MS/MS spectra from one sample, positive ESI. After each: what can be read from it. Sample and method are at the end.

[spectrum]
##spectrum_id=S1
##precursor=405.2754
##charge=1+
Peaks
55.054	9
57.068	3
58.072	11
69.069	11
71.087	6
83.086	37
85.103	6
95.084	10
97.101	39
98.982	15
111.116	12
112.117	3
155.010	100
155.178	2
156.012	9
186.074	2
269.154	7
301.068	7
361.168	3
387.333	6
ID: Fragments with one fitting formula: 97.101 C7H13+, 83.086 C6H11+, 55.054 C4H7+. Candidate ion formulas, none certain: C21H42O5P+ 0.11. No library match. Retention 429 s.

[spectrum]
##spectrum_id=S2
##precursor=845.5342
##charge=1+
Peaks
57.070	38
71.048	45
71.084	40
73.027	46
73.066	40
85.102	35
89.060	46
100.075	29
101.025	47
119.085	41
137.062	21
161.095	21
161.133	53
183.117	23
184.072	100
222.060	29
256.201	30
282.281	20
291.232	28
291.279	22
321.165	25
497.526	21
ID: Fragments with one fitting formula: 161.133 C12H17+, 119.085 C9H11+, 89.060 C4H9O2+, 73.066 C4H9O+, 57.070 C4H9+. Often a marker: 89.060 (polyethylene glycol unit); isomers are possible. Formula: undetermined. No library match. Retention 543 s.

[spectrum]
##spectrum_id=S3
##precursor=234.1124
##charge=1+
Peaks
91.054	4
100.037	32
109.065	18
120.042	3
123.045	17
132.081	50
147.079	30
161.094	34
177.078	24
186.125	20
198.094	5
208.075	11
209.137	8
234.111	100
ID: Ion formula probably C13H16NO3+. Retention 470 s.

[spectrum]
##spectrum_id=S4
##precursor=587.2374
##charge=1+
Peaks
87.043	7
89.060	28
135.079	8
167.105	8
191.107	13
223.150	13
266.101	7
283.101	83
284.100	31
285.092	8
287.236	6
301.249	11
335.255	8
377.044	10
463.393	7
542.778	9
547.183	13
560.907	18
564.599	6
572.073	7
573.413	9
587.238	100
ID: Fragments with one fitting formula: 89.060 C4H9O2+, 87.043 C4H7O2+. Often a marker: 89.060 (polyethylene glycol unit); isomers are possible. Formula: undetermined. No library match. Retention 293 s.

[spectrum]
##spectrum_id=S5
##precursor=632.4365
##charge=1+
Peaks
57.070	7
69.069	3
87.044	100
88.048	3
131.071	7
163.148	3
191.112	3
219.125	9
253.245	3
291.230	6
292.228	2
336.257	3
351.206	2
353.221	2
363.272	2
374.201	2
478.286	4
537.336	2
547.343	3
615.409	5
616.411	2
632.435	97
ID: Ion formula probably C33H62NO10+. (p = 0.81). Retention 341 s.
Peak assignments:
57.070 C4H9+
87.044 C4H7O2+
131.071 C6H11O3+
615.409 C33H59O10+ (loss of NH3)
632.435 C33H62NO10+ (precursor)

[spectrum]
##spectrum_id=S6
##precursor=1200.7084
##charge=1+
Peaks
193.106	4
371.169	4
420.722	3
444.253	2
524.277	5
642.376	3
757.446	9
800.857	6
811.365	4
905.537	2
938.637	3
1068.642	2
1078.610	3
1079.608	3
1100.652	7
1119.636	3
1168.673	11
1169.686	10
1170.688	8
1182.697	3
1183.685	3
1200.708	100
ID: Losses from the precursor: NH3 to 1183.685, H2O to 1182.697. Formula: undetermined. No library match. Retention 97 s.

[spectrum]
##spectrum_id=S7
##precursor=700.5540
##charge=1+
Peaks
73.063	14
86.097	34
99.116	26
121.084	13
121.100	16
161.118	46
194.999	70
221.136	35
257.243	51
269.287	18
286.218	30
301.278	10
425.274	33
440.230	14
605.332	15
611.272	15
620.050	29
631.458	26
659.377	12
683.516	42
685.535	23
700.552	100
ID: Ion formula probably C36H78NO11+. A better scan would help confirm this. Retention 447 s.

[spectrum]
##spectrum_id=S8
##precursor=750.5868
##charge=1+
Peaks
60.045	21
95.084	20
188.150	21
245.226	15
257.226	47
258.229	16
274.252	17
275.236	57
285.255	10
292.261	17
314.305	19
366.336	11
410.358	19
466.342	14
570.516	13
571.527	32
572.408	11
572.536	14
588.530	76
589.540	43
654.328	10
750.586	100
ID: Ion formula probably C44H80NO8+. (p = 0.78). Retention 624 s.
Peak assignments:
60.045 C2H6NO+
245.226 C18H29+
257.226 C19H29+
274.252 C19H32N+
275.236 C19H31O+
314.305 C19H40NO2+
366.336 C23H44NO2+
570.516 C42H66+•
571.527 C35H71O5+ (loss of C9H9NO3)
589.540 C35H73O6+ (loss of C9H7NO2)
750.586 C44H80NO8+ (precursor)

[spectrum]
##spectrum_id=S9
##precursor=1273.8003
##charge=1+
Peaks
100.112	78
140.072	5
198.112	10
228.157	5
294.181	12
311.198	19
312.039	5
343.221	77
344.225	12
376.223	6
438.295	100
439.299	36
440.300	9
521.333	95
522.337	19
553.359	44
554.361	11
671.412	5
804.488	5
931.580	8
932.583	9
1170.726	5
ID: Ion C64H109N10O16+, likely [M+H]+ of C64H108N10O16; structure open. (p = 0.72). Retention 83 s.
Structure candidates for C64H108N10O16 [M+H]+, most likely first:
CCC(C)C1C(=O)NC(C)C(=O)N(C)C(CC(C)C)C(=O)NC(Cc2ccc(O)cc2)C(=O)N(C)C(C)C(=O)OC(C)C(N(C)C(=O)C(CC(C)C)N(C)C(=O)C(COC)N(C)C(=O)C(OC(=O)C(C(C)C)N(C)C)C(C)C)C(=O)N(C)C(COC)C(=O)N1C: 20%
CCC(C)C1C(=O)NC(C)C(=O)N(C)C(CC(C)C)C(=O)NC(Cc2ccc(OC)cc2)C(=O)N(C)C(C)C(=O)OC(C)C(NC(=O)C(CC(C)C)N(C)C(=O)C(COC)N(C)C(=O)C(OC(=O)C(C(C)C)N(C)C)C(C)C)C(=O)N(C)C(COC)C(=O)N1C: 7%
something else: 73%
Peak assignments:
100.112 C6H14N+
198.112 C10H16NO3+
228.157 C8H18N7O+
294.181 C15H24N3O3+
1170.726 C61H100N7O15+ (loss of C3H9N3O)

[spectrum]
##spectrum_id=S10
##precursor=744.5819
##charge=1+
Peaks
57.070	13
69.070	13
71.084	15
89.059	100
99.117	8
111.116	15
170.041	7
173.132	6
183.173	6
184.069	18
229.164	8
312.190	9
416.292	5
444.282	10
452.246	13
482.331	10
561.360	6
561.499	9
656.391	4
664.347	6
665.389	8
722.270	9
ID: Ion formula probably C38H82NO12+. (p = 0.57). Retention 451 s.
Peak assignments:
57.070 C4H9+
69.070 C5H9+
89.059 C4H9O2+
99.117 C7H15+
173.132 C13H17+
183.173 C12H23O+
444.282 C19H42NO10+

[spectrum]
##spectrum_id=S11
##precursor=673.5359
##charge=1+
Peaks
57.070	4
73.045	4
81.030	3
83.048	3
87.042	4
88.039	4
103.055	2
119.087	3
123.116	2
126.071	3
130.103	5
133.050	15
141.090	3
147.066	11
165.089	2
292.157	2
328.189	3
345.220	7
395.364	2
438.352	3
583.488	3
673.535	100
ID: Fragments with one fitting formula: 103.055 C8H7+, 88.039 C3H6NO2+, 57.070 C4H9+. Formula: undetermined. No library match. Retention 621 s.

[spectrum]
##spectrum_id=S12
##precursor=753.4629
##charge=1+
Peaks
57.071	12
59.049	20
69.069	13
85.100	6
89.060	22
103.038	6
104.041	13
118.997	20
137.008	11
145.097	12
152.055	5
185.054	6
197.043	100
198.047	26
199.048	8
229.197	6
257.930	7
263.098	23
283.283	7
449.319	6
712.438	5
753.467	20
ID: Fragments with one fitting formula: 145.097 C6H13N2O2+, 103.038 C4H7O3+, 89.060 C4H9O2+, 85.100 C6H13+, 69.069 C5H9+, 59.049 C3H7O+, 57.071 C4H9+. Often a marker: 89.060 (polyethylene glycol unit); isomers are possible. Formula: undetermined. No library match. Retention 524 s.

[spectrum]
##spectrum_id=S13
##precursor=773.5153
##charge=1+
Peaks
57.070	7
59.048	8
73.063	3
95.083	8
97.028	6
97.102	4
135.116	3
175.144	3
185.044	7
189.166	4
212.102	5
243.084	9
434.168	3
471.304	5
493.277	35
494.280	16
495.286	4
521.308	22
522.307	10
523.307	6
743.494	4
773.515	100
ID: Fragments with one fitting formula: 97.102 C7H13+, 97.028 C5H5O2+, 57.070 C4H9+. Formula: undetermined. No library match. Retention 593 s.

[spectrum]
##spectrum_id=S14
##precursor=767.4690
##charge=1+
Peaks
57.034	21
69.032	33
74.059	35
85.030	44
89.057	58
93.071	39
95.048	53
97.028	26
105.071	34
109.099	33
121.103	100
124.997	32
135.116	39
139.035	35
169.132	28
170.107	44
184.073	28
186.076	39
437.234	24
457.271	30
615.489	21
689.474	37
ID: Fragments with one fitting formula: 105.071 C8H9+, 74.059 C3H8NO+, 57.034 C3H5O+. Formula: undetermined. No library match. Retention 514 s.

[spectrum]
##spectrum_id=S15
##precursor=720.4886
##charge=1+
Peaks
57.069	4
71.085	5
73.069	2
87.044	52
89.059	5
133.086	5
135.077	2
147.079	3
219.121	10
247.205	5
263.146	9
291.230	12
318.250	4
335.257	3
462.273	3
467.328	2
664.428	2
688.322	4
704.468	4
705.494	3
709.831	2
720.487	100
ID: Ion formula probably C37H70NO12+. (p = 0.71). Retention 328 s.
Structure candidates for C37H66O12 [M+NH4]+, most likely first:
CCCCCCCCCc1ccc(OCCOCCOCCOCCOCCOCCOCCOCCOCCOCCOC(C)=O)cc1: 29%
CCCCCCCCCc1ccc(OCCOCCOCCOCCOCCOCCOCCOCCOCCOCCC(=O)OC)cc1: 10%
something else: 61%
Peak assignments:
57.069 C4H9+
71.085 C5H11+
87.044 C4H7O2+
89.059 C4H9O2+
133.086 C6H13O3+
247.205 C17H27O+
291.230 C19H31O2+
335.257 C21H35O3+
664.428 C33H62NO12+ (loss of C4H8)
720.487 C37H70NO12+ (precursor)

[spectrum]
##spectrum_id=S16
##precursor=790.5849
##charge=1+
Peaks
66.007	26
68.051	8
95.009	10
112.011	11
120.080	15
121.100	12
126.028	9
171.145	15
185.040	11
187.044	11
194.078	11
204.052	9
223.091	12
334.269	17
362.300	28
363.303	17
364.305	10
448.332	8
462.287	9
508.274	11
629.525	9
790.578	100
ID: Ion formula probably C44H81NNaO9+. A better scan would help confirm this. Retention 622 s.

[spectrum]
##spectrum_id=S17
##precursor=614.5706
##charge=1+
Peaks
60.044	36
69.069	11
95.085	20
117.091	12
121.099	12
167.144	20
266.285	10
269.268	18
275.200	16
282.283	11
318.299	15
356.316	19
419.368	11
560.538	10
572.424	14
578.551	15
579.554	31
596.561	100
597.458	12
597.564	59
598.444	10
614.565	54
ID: Losses from the precursor: H2O to 596.561, 2 H2O to 578.551, 3 H2O to 560.538. Fragments with one fitting formula: 95.085 C7H11+, 69.069 C5H9+, 60.044 C2H6NO+. Formula: undetermined. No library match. Retention 636 s.

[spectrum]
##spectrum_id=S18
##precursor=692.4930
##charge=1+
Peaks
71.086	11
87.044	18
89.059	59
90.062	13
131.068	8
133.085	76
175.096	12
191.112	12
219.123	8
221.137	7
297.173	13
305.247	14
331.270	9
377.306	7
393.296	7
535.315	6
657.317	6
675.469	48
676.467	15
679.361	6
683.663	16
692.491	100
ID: Ion formula probably C36H70NO11+. A better scan would help confirm this. (p = 0.87). Retention 291 s.
Structure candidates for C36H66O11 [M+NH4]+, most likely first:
CCCCCc1ccc(OCCOCCOCCOCCOCCOCCOCCOCCOCCOCCO)c(CCCCC)c1: 11%
CCCCCCCCCCOCCOCCOCCOCCOCCOCCOCCOCCOCCOCCOc1ccccc1: 8%
CCCCCCCCCCc1ccccc1OCCOCCOCCOCCOCCOCCOCCOCCOCCOCCO: 7%
something else: 74%
Peak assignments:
71.086 C5H11+
87.044 C4H7O2+
89.059 C4H9O2+
133.085 C6H13O3+
175.096 C8H15O4+
219.123 C10H19O5+
221.137 C10H21O5+
297.173 C19H23NO2+•
305.247 C20H33O2+
377.306 C24H41O3+
675.469 C36H67O11+ (loss of NH3)
692.491 C36H70NO11+ (precursor)

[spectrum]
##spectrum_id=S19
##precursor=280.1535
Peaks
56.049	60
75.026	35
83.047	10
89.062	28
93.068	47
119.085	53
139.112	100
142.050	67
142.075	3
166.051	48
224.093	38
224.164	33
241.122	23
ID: Ion formula probably C15H22NO4+. A better scan would help confirm this. (p = 0.84). Retention 485 s.
Peak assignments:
56.049 C3H6N+
119.085 C9H11+ (loss of C6H11NO4)
139.112 C9H15O+ (loss of C6H7NO3)
142.050 C6H8NO3+ (loss of C9H14O)
224.093 C11H14NO4+ (loss of C4H8)
224.164 C13H22NO2+ (loss of C2O2)

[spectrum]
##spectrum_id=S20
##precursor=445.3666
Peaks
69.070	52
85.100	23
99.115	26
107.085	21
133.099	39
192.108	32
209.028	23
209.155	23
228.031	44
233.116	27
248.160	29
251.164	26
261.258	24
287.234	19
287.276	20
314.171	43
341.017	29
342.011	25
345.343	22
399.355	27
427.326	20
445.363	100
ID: Fragments with one fitting formula: 107.085 C8H11+, 69.070 C5H9+. Formula: undetermined. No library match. Retention 508 s.

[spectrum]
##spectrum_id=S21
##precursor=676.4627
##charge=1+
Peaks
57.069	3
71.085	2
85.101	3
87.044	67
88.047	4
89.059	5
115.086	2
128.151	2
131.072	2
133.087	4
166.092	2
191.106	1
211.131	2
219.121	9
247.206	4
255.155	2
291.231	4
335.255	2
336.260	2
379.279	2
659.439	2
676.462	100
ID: [M+NH4]+ of C35H62O11; best candidate, uncertain: CCCCCCCCCc1ccc(OCCOCCOCCOCCOCCOCCOCCOCCOCCOC(C)=O)cc1. (p = 0.59). Retention 330 s.
Structure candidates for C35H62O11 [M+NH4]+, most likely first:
CCCCCCCCCc1ccc(OCCOCCOCCOCCOCCOCCOCCOCCOCCOC(C)=O)cc1: 59%
something else: 41%
Peak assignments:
57.069 C4H9+
85.101 C6H13+
87.044 C4H7O2+
219.121 C10H19O5+
247.206 C17H27O+
291.231 C19H31O2+
676.462 C35H66NO11+ (precursor)

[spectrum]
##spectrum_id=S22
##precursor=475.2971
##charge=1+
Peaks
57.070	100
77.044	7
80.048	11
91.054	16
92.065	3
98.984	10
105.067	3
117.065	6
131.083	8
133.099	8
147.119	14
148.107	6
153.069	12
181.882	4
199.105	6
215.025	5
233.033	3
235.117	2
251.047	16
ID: Composition C28H44O4P+; not identified further. Class: Organic phosphoric acids and derivatives. A better scan would help confirm this. (p = 0.97). Retention 401 s.
Peak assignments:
57.070 C4H9+
91.054 C7H7+
98.984 H4O4P+
153.069 C12H9+
251.047 C12H12O4P+

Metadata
Organism: Tunicata
Acquired on: 6545 Q-TOF LC/MS
Preparation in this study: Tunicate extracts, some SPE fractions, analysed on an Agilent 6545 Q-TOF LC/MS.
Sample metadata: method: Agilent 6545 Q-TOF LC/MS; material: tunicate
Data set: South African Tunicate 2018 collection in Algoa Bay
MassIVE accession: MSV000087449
